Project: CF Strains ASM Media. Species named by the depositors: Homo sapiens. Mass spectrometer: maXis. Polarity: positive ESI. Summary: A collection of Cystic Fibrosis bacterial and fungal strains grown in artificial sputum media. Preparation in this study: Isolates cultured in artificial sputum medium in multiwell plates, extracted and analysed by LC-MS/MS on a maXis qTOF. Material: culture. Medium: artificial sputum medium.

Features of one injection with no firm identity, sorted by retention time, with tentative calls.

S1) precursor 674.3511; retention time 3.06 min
(101.0726, 12%) (130.0517, 12%) (138.0555, 12%)[C7H8NO2+] (143.0444, 12%)[C5H7N2O3+] (189.0849, 12%) (197.1239, 16%)[C5H17N4O4+] (227.0993, 15%)[C5H15N4O6+] (244.1292, 100%) (245.1325, 18%) (438.2415, 14%) (504.2447, 29%) (657.3277, 15%)[C32H45N6O9+ loss of NH3] (660.3096, 13%) (667.3361, 12%)
Interpretation: Best ion formula, uncertain: C32H48N7O9+.
Chance of each structure for C32H47N7O9 [M+H]+: CC(N)C(=O)NC(C(=O)N1CCCC1C(=O)NC(Cc1ccc(O)cc1)C(=O)N1CCCC1C(=O)NC(CCC(N)=O)C(=O)O)C(C)C: 20%; not listed: 80%

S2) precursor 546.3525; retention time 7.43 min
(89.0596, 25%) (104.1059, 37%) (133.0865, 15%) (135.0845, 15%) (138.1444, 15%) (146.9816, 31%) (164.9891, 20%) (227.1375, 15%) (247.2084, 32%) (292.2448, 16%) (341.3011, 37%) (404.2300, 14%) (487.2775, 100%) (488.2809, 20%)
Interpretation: Tentatively the lipid LPC 18:0 or its isomer PC O-18:0 (C26H54NO7P, [M+Na]+).

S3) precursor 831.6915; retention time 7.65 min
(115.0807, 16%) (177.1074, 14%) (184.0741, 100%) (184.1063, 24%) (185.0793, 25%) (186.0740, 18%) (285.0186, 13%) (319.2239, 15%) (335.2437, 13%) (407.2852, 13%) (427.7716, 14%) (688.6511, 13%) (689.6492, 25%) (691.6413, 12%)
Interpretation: Best ion formula, uncertain: C47H96N2O7P+. This scan alone may not settle the call.

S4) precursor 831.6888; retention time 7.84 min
(126.9152, 11%) (184.0731, 100%)[C5H15NO4P+] (217.1680, 13%) (454.2724, 11%) (500.3503, 11%) (609.3363, 12%) (637.4310, 11%) (663.3502, 11%) (675.7307, 11%) (692.6708, 11%) (771.5276, 19%) (799.5305, 11%) (808.0174, 13%) (829.4948, 12%)
Interpretation: Best ion formula, uncertain: C47H96N2O7P+. This scan alone may not settle the call.

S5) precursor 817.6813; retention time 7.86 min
(124.9989, 11%) (133.0841, 7%) (138.0509, 7%) (140.0762, 7%) (168.0671, 8%) (184.0726, 100%)[C5H15NO4P+] (199.1806, 7%)[C11H23N2O+] (399.3843, 7%) (401.0983, 6%) (425.2587, 11%) (503.0084, 7%) (633.5856, 7%)[C41H77O4+ loss of C5H17N2O3P] (670.9749, 7%) (676.6270, 9%)[C43H82NO4+ loss of C3H12NO3P]
Interpretation: Best ion formula, uncertain: C46H94N2O7P+.

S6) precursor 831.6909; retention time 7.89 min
(117.0945, 12%) (157.1262, 13%) (184.0731, 100%)[C5H15NO4P+] (185.0710, 21%)[C11H9N2O+] (186.0777, 11%) (332.2330, 13%)[C17H35NO3P+] (459.1835, 12%) (666.4720, 12%) (673.5728, 11%) (689.6368, 16%) (690.6569, 13%)[C41H89NO4P+ loss of C6H7NO3] (747.4101, 11%) (750.5818, 12%) (772.4630, 12%)
Interpretation: Tentatively the lipid SM 42:1;O3 (C47H95N2O7P, [M+H]+). This scan alone may not settle the call.

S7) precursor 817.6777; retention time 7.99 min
(97.1015, 6%)[C7H13+] (125.1343, 6%) (132.8458, 7%) (184.0730, 100%)[C5H15NO4P+] (185.0745, 11%) (261.2231, 6%)[C18H29O+] (326.2097, 6%) (421.2724, 7%) (436.6980, 9%) (459.2517, 7%) (461.2611, 12%) (611.4484, 6%) (755.5677, 6%) (763.0941, 6%)
Interpretation: Best ion formula, uncertain: C46H94N2O7P+. Class: Glycerophospholipids.

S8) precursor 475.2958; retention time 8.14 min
(83.0875, 13%) (129.8319, 13%) (154.0738, 14%) (175.0157, 27%)[C6H8O4P+] (189.0369, 12%) (192.1406, 14%) (251.0470, 43%)[C12H12O4P+] (252.0480, 32%) (307.1084, 100%)[C16H20O4P+ loss of C12H24] (308.1092, 38%) (363.1723, 46%)[C20H28O4P+ loss of C8H16] (364.1743, 15%) (369.3314, 14%) (473.2662, 13%)
Interpretation: C28H44O4P+; most likely C28H43O4P as [M+H]+. No structure assigned. This scan alone may not settle the call.
Chance of each structure for C28H43O4P [M+H]+: bis(4-tert-butylphenyl) 2-ethylhexyl phosphate, CCCCC(CC)COP(=O)(Oc1ccc(C(C)(C)C)cc1)Oc1ccc(C(C)(C)C)cc1: 21%; CC(C)(C)CC(C)(C)c1ccc(OP(=O)(O)Oc2ccc(C(C)(C)CC(C)(C)C)cc2)cc1: 19%; bis(2,4-ditert-butylphenyl) hydrogen phosphate, CC(C)(C)c1ccc(OP(=O)(O)Oc2ccc(C(C)(C)C)cc2C(C)(C)C)c(C(C)(C)C)c1: 4%; not listed: 56%

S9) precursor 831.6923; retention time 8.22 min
(67.9024, 7%) (86.0977, 7%)[C5H12N+] (87.0474, 7%) (184.0734, 100%)[C5H15NO4P+] (185.0768, 18%) (213.1067, 7%) (349.3545, 10%) (355.3470, 7%) (379.3194, 7%) (453.2863, 9%) (519.2603, 12%) (554.3448, 8%) (689.6447, 10%) (831.6920, 11%)[C47H96N2O7P+ precursor]
Interpretation: C47H96N2O7P+; most likely C47H92NO7P as [M+NH4]+. No structure assigned.

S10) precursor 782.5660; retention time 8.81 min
(125.0002, 7%)[C2H6O4P+] (140.8253, 7%) (146.9839, 7%)[C4H4O4P+] (183.1229, 6%) (184.0734, 100%)[C5H15NO4P+] (185.0770, 11%) (204.0892, 6%) (576.6074, 6%)[C39H78NO+] (600.4954, 7%) (645.4883, 6%) (723.4883, 6%) (724.5034, 6%) (780.5499, 10%) (782.5624, 7%)[C44H81NO8P+ precursor]
Interpretation: C44H81NO8P+; most likely C44H80NO8P as [M+H]+. No structure assigned. Class: Glycerophospholipids.

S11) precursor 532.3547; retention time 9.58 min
(271.1141, 8%)[C20H15O+] (291.0772, 18%)[C17H11N2O3+] (292.0767, 9%) (347.1404, 35%)[C21H19N2O3+ loss of C12H27N] (348.1464, 9%) (349.1240, 8%) (403.2031, 100%)[C25H27N2O3+ loss of C8H19N] (404.2027, 21%) (405.2092, 9%) (417.2213, 8%) (459.2679, 44%)[C29H35N2O3+ loss of C4H11N] (460.2684, 18%) (515.3317, 24%) (516.3298, 12%)
Interpretation: Best ion formula, uncertain: C33H46N3O3+. This scan alone may not settle the call.

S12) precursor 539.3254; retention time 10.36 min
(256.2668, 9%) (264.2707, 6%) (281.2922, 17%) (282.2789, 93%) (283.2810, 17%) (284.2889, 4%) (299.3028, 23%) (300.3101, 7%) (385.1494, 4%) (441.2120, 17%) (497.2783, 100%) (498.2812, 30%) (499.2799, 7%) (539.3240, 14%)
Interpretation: Best ion formula, uncertain: C31H49NaO4P+. This ion alone may not settle the call. Some main peaks are unassigned, so the spectrum may be mixed.

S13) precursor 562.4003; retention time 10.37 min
(281.2939, 13%) (282.2791, 100%)[C18H36NO+] (283.2832, 9%) (299.3037, 27%) (307.1096, 8%) (309.3249, 18%) (310.3095, 75%)[C20H40NO+] (311.3151, 10%) (327.3357, 24%) (363.1719, 17%)[C20H28O4P+ loss of C13H29N] (364.1730, 9%) (365.1756, 4%) (419.2302, 8%) (430.2525, 4%)
Interpretation: Best ion formula, uncertain: C33H57NO4P+.
Chance of each structure for C33H53O4P [M+NH4]+: bis(2,4-ditert-butylphenyl) pentyl phosphate, CCCCCOP(=O)(Oc1ccc(C(C)(C)C)cc1C(C)(C)C)Oc1ccc(C(C)(C)C)cc1C(C)(C)C: 12%; not listed: 88%

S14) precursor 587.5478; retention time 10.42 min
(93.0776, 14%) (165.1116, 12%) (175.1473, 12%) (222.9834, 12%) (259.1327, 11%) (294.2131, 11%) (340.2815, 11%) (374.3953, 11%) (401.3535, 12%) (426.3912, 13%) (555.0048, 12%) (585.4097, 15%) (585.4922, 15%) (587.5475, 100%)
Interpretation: Ion formula C36H72N2NaO2+; adduct and structure open. This ion alone may not settle the call.

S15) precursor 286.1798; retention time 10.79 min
(106.0691, 7%) (108.0849, 8%) (130.0674, 17%) (132.0817, 7%)[C9H10N+ loss of C9H14O2] (146.0614, 31%)[C9H8NO+ loss of C9H16O] (147.0668, 34%) (148.0759, 7%)[C9H10NO+ loss of C9H14O] (160.0437, 8%) (175.0636, 100%) (186.0547, 93%)[C11H8NO2+ loss of C7H16] (188.0704, 44%)[C11H10NO2+ loss of C7H14] (189.0806, 12%) (200.0726, 8%) (286.1778, 39%)[C18H24NO2+ precursor]
Interpretation: C18H24NO2+; most likely C18H23NO2 as [M+H]+. No structure assigned.
Chance of each structure for C18H23NO2 [M+H]+: 1-hydroxy-2-(non-1-en-1-yl)quinolin-4-one, CCCCCCCC=Cc1cc(=O)c2ccccc2n1O: 13%; 3-(3-cyclohexylpropyl)-4-hydroxy-1H-quinolin-2-one, O=c1[nH]c2ccccc2c(O)c1CCCC1CCCCC1: 3%; not listed: 84%

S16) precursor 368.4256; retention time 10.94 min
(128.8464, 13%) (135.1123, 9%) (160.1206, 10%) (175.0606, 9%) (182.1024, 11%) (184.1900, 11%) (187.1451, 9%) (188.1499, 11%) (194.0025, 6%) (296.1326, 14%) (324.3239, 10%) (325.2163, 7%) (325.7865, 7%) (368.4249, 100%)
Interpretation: Best ion formula, uncertain: C25H54N+. This scan alone may not settle the call.

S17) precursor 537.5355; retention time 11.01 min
(100.0521, 4%) (254.2459, 5%)[C16H32NO+] (256.2676, 9%) (264.2680, 6%)[C18H34N+] (281.2959, 18%)[C18H37N2+] (282.2786, 100%)[C18H36NO+] (283.2827, 26%) (283.3181, 5%) (284.2886, 8%) (299.3057, 32%)[C18H39N2O+] (300.3114, 6%) (309.3300, 5%) (318.7929, 5%) (537.5286, 6%)
Interpretation: C34H69N2O2+; most likely C34H68N2O2 as [M+H]+. No structure assigned. This scan alone may not settle the call.
Chance of each structure for C34H68N2O2 [M+H]+: N-[2-(hexadecanoylamino)ethyl]hexadecanamide, CCCCCCCCCCCCCCCC(=O)NCCNC(=O)CCCCCCCCCCCCCCC: 15%; 2-hexyl-N-[2-(2-hexyldecanoylamino)ethyl]decanamide, CCCCCCCCC(CCCCCC)C(=O)NCCNC(=O)C(CCCCCC)CCCCCCCC: 3%; not listed: 82%

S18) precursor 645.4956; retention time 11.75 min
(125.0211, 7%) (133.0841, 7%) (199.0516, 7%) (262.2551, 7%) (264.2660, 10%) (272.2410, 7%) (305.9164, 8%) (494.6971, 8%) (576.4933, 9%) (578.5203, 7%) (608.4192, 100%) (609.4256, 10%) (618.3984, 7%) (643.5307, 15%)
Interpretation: Best ion formula, uncertain: C35H70N2O6P+. This scan alone may not settle the call. Some main peaks are unassigned, so the spectrum may be mixed.

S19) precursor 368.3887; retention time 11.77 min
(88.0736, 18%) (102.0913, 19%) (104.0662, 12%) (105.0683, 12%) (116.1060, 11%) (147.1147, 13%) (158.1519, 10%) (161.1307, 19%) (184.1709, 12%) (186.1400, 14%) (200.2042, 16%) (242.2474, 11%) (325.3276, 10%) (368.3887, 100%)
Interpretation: Best ion formula, uncertain: C24H50NO+.

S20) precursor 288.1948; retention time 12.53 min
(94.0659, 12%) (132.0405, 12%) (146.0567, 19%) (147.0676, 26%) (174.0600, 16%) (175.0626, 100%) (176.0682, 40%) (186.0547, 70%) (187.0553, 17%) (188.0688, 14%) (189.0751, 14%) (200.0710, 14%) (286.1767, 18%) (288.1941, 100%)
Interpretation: Ion formula C18H26NO2+; adduct and structure open.

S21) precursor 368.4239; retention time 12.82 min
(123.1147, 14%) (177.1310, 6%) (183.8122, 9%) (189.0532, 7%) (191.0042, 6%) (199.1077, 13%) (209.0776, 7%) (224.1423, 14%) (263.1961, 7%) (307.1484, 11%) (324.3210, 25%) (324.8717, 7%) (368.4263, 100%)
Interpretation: Best ion formula, uncertain: C25H54N+. This scan alone may not settle the call.
